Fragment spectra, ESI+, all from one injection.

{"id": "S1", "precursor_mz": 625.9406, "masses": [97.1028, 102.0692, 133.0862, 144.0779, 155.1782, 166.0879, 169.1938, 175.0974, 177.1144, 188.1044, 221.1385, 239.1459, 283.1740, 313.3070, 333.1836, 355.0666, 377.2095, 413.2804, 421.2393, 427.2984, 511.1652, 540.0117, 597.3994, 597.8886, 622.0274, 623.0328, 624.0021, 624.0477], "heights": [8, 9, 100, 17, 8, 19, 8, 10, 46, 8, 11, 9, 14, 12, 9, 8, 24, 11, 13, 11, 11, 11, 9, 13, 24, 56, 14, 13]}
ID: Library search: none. Formula: undetermined. Fragments with one fitting formula: 169.1938 C12H25+, 155.1782 C11H23+, 97.1028 C7H13+. Observed at 13.4 min.

{"id": "S2", "precursor_mz": 788.6180, "masses": [113.1315, 124.0879, 131.0689, 133.0860, 134.0910, 141.1617, 162.1207, 169.1944, 175.0939, 177.1115, 221.1355, 225.2584, 265.1631, 269.2871, 309.1960, 313.3119, 327.2006, 357.3365, 372.2292, 547.3248, 731.5245, 732.5291, 771.5815, 772.5799, 785.5504, 786.0458, 786.5533, 787.0504], "heights": [6, 6, 8, 100, 5, 8, 6, 6, 10, 60, 11, 13, 8, 7, 10, 15, 6, 16, 6, 14, 9, 5, 35, 11, 28, 14, 21, 7], "assignment": ["C8H17+", "", "C6H11O3+", "C6H13O3+", "", "", "", "C12H25+", "", "C8H17O4+", "", "C16H33+", "C12H25O6+", "C18H37O+", "", "C20H41O2+", "C14H31O8+", "C22H45O3+", "", "", "", "", "C40H83O13+ (loss of NH3)", "C39H82NO13+ (loss of CH4)", "", "", "", ""]}
ID: Ion C40H86NO13+, likely [M+NH4]+ of C40H82O13; structure open. A better scan would help confirm this. Observed at 13.2 min.
Candidates for C40H82O13 [M+NH4]+, with the chance of each: CCCCCCCCCCCCCCCCOCCOCCOCCOCCOCCOCCOCCOCCOCCOCCOCCOCCO: 22%; none of these: 78%

{"id": "S3", "precursor_mz": 770.6094, "masses": [111.1124, 133.0869, 139.1568, 177.1124, 178.1156, 221.1342, 225.1169, 250.2523, 262.2542, 263.2544, 280.2630, 309.1957, 310.3063, 328.3227, 337.0984, 339.3276, 383.3535, 415.2961, 503.3024, 560.5390, 572.5457, 573.5463, 574.5516, 590.5503, 753.5664, 753.6003, 754.5891, 770.5989], "heights": [7, 63, 7, 20, 10, 11, 7, 10, 100, 25, 19, 7, 8, 12, 7, 14, 8, 7, 17, 7, 35, 19, 10, 10, 20, 20, 10, 43], "assignment": ["", "", "", "", "", "C17H17+", "", "C17H32N+", "C18H32N+", "", "C18H34NO+", "", "", "C20H42NO2+", "", "C22H43O2+", "C24H47O3+", "C30H39O+", "", "C37H70NO2+", "C38H70NO2+", "", "", "C38H72NO3+", "", "", "C43H80NO9+ (loss of CH4)", ""]}
ID: Probably HexCer 38:2;O3, C44H83NO9, as [M+H]+. Observed at 13.2 min.

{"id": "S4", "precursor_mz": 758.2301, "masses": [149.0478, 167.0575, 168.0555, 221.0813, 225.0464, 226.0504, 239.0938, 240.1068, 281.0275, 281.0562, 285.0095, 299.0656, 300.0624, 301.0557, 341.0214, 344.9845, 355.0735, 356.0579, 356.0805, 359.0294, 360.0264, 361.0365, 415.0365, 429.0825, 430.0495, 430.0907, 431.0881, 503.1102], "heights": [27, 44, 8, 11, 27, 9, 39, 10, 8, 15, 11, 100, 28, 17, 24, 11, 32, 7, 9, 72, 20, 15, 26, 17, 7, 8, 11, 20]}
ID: Reads as siloxane background ion. Observed at 13.1 min.

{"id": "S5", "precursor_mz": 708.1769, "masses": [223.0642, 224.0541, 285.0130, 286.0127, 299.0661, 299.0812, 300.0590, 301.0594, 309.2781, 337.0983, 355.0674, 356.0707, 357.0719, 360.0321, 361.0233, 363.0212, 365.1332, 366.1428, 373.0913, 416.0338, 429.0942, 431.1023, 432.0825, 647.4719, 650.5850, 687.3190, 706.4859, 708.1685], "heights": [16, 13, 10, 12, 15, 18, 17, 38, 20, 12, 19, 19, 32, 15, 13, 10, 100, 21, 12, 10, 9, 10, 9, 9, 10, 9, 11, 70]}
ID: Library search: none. Candidate ion formulas, none certain: C24H39NO21P+, score 0.08. Observed at 13.0 min.

{"id": "S6", "precursor_mz": 700.5641, "masses": [97.1022, 115.0774, 115.1177, 131.0699, 133.0865, 169.1924, 177.1135, 183.2251, 221.1350, 225.2628, 239.1440, 265.1620, 291.2176, 311.2948, 357.3374, 359.0246, 372.3040, 397.2438, 459.2812, 460.2879, 553.3557, 641.5145, 643.4706, 683.5226, 684.5318, 685.4372, 686.4398, 697.3448], "heights": [12, 9, 10, 9, 100, 9, 58, 7, 10, 9, 12, 12, 8, 57, 14, 8, 8, 8, 14, 8, 11, 8, 10, 41, 8, 22, 9, 8], "assignment": ["C7H13+", "", "", "C6H11O3+", "", "", "", "", "C17H17+", "", "C17H19O+", "C12H25O6+", "C15H31O5+", "C20H39O2+", "C22H45O3+", "", "", "", "", "C23H42NO8+", "", "", "", "", "", "", "", ""]}
ID: Tentative composition C40H78NO8+. A better scan would help confirm this. Observed at 13.3 min.

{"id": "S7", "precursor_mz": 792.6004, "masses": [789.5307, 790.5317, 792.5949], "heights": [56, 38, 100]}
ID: The ion is C44H83NNaO9+. Another ion of the same compound would help confirm this. Observed at 12.6 min.

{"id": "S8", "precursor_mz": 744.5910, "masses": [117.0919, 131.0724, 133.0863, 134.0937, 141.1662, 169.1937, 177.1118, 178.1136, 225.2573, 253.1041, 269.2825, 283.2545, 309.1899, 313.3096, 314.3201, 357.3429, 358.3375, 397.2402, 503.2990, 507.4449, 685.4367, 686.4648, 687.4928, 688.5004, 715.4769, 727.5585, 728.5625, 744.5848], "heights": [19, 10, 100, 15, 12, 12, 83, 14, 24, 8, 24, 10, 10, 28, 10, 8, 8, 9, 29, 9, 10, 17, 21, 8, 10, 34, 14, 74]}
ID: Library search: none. Candidate ion formulas, none certain: C42H83NO7P+, score 0.31. Mass differences fit NH3 to 727.5585. Fragments with one fitting formula: 169.1937 C12H25+. Observed at 13.2 min.

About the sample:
Study organism: Colostethus panamansis
MS platform: maXis
Sample: medium: R2A broth; extract: ethyl acetate; setting: dorsal skin
Title: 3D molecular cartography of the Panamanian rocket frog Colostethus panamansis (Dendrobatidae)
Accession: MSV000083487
